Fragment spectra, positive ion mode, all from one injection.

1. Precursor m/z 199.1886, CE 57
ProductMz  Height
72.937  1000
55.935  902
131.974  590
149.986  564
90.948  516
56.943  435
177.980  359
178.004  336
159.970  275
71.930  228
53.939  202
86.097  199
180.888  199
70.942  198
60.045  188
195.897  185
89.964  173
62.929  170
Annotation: Tentative composition C12H24NO+. The selected precursor is its M+1 isotope peak. RT = 1.1 min

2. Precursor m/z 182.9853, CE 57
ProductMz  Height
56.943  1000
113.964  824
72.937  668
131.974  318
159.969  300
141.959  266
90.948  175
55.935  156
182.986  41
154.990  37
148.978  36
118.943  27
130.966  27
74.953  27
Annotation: Reads as inorganic or metal-containing ion. (p = 0.80). RT = 1.1 min

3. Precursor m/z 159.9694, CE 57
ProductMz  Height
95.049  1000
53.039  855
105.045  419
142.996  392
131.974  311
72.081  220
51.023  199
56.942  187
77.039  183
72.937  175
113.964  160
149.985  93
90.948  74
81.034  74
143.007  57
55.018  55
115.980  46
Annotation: Reads as iron adduct ion (FeC3H6NO3+). This scan alone may not settle the call. (p = 0.95). RT = 1.1 min

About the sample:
Species named by the depositors: Eggerthella lenta
MS platform: Thermo Q Exactive HF hybrid Orbitrap
Sample: material: Bacterial culture supernatant; chromatography: HILIC; ACQUITY UPLC BEH Amide (150 x 2.1mm,1.7um)
Title: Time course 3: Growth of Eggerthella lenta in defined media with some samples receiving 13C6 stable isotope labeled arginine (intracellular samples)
